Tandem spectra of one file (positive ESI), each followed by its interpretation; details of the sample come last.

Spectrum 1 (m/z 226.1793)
	45.0442, 289
	55.0544, 525 <C4H7+>
	57.0699, 465 <C4H9+>
	67.0558, 475
	79.0535, 293 <C6H7+>
	83.0861, 1000 <C6H11+>
	85.0628, 341
	93.0699, 716 <C7H9+>
	95.0850, 558 <C7H11+>
	97.0653, 554 <C6H9O+>
	97.1007, 521 <C7H13+>
	107.0858, 393 <C8H11+>
	131.0849, 339 <C10H11+ (loss of C3H13NO2)>
	173.1312, 294
Call: Tentative composition C13H24NO2+.

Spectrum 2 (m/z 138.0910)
	43.0176, 42 <C2H3O+ (loss of C6H9N)>
	67.0531, 59
	79.0530, 53
	91.0564, 66
	92.0515, 44
	95.0724, 159
	96.0806, 70 <C6H10N+ (loss of C2H2O)>
	97.0635, 48
	103.0552, 42
	110.0684, 32
	110.0980, 78
	120.0823, 44
	121.0880, 495 <C8H11N+•>
	138.0907, 1000 <precursor>
Call: Tentative composition C8H12NO+. The call may need more than this one scan.
Possible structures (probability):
- 2,4,6-Trimethylpyridine 1-oxide, Cc1cc(C)[n+]([O-])c(C)c1 as [M+H]+: 0.12
- 1-hydroxy-3,4,5-trimethylpyridin-1-ium, Cc1c[n+](O)cc(C)c1C as [M]+: 0.06
- 1-hydroxy-2,3,4-trimethylpyridin-1-ium, Cc1cc[n+](O)c(C)c1C as [M]+: 0.06
- 1-hydroxy-2,3,6-trimethylpyridin-1-ium, Cc1ccc(C)[n+](O)c1C as [M]+: 0.06
- 2,4,5-trimethyl-1-oxidopyridin-1-ium, Cc1cc(C)[n+]([O-])cc1C as [M+H]+: 0.03
- something else: 0.67

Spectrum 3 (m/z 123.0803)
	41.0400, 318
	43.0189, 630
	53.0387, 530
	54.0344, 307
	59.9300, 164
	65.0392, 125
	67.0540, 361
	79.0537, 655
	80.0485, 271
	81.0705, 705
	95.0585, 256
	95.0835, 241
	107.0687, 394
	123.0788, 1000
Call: Losses from the precursor: C2H2O to 81.0705. Small ions: 81.0705 C6H9+, 79.0537 C6H7+, 67.0540 C5H7+, 65.0392 C5H5+, 54.0344 C3H4N+, 53.0387 C4H5+.

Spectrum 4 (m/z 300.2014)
	44.0633, 81
	45.0343, 793 <C2H5O+>
	73.0643, 54 <C4H9O+>
	89.0603, 1000 <C4H9O2+ (piece *CCOCCO)>
	115.0559, 49
	133.0843, 176
	177.1102, 96
Call: Likely Hexaethylene glycol, OCCOCCOCCOCCOCCOCCO (C12H26O7, [M+NH4]+).
Possible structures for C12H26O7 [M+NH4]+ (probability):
- Hexaethylene glycol, OCCOCCOCCOCCOCCOCCO: 0.89
- something else: 0.11

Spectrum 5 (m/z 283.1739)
	45.0341, 1000 <C2H5O+>
	85.1016, 57 <C6H13+>
	89.0601, 490 <C4H9O2+>
	109.0980, 47
	133.0859, 60 <C6H13O3+>
	141.0888, 58
	177.0857, 128
Call: Tentative composition C12H27O7+. The call may need more than this one scan.
Possible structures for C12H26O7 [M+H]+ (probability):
- Hexaethylene glycol, OCCOCCOCCOCCOCCOCCO: 0.55
- something else: 0.45

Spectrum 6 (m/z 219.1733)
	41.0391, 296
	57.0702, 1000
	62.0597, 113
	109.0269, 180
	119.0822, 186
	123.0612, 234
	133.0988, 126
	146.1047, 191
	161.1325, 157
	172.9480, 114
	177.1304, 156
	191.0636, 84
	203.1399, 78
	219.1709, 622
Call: Small ions: 161.1325 C12H17+, 57.0702 C4H9+, 41.0391 C3H5+.

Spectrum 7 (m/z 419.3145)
	43.0544, 58 <C3H7+>
	57.0699, 664 <C4H9+>
	71.0857, 861 <C5H11+>
	85.0838, 81
	85.1017, 549 <C6H13+>
	86.1029, 46
	101.1174, 76
	108.0397, 55
	149.0215, 1000
	271.0895, 54
Call: Tentative composition C26H43O4+. The call may need more than this one scan.

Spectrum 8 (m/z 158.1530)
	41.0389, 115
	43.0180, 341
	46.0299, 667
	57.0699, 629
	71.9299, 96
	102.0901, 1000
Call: Composition C9H20NO+; not identified further. This scan alone may not settle the call.

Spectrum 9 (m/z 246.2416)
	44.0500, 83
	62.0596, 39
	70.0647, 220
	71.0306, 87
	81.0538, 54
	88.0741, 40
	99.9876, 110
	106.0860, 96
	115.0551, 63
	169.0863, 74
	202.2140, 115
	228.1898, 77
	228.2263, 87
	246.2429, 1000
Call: Likely formula C14H31NO2 ([M+H]+, ion C14H32NO2+).

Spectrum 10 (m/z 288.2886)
	57.0703, 219 <C4H9+>
	70.0645, 172 <C4H8N+>
	71.0852, 93 <C5H11+>
	74.0606, 158 <C3H8NO+>
	88.0736, 75
	95.0826, 109
	98.0684, 51
	106.0859, 219 <C4H12NO2+>
	109.1022, 113
	113.0587, 30
	166.0975, 63
	240.2262, 73
	270.0190, 113
	288.2887, 1000 <precursor>
Call: Composition C17H38NO2+; not identified further.
Possible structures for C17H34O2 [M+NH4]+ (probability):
- Methyl hexadecanoate, CCCCCCCCCCCCCCCC(=O)OC: 0.30
- FA 17:0, CCCCCCCCCCCCCCCCC(=O)O: 0.09
- something else: 0.61

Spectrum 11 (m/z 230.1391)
	42.0337, 70 <C2H4N+>
	43.0541, 47 <C3H7+>
	44.0503, 135 <C2H6N+>
	55.0551, 56 <C4H7+>
	57.0705, 41 <C4H9+>
	59.0605, 62 <C2H7N2+>
	62.0608, 50
	66.0338, 84 <C4H4N+>
	107.0603, 130 <C6H7N2+>
	119.0851, 34 <C9H11+>
	124.0862, 440 <C6H10N3+>
	148.0865, 178 <C8H10N3+ (loss of C4H6N2)>
	149.0861, 131
	230.1394, 1000 <precursor>
Call: Tentative composition C12H16N5+.

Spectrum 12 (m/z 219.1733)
	57.0701, 1000 <C4H9+>
	88.0739, 209
	108.0783, 90
	119.0860, 281 <C9H11+>
	123.0770, 92
	149.0915, 95
	163.1085, 262
	186.1376, 273
	189.1196, 51
	203.1401, 268
	219.1746, 487 <precursor>
Call: Tentative composition C15H23O+. This scan alone may not settle the call.

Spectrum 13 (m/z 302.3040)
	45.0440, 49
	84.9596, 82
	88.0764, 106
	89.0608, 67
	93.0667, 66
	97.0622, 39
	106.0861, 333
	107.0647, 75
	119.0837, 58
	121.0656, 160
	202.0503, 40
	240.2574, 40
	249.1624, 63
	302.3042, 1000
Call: Tentative composition C18H40NO2+.

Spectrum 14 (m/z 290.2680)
	56.0497, 152 <C3H6N+>
	57.0702, 203 <C4H9+>
	58.0649, 198 <C3H8N+>
	74.0610, 377
	88.0750, 102 <C4H10NO+>
	98.1047, 151
	122.0798, 116
	206.1396, 112
	216.9823, 115
	219.1707, 116
	242.2480, 622 <C15H32NO+ (loss of CH4O2)>
	243.2445, 108
	272.2299, 99
	290.2679, 1000 <precursor>
Call: Tentative composition C16H36NO3+.

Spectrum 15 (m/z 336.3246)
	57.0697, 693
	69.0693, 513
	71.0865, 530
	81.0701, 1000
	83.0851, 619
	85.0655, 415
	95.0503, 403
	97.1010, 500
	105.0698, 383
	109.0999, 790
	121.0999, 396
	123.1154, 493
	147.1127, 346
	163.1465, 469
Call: Tentatively the lipid FA 22:2 amide (C22H41NO, [M+H]+).

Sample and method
Species: Homo sapiens
MS platform: 6545 Q-TOF LC/MS
Study: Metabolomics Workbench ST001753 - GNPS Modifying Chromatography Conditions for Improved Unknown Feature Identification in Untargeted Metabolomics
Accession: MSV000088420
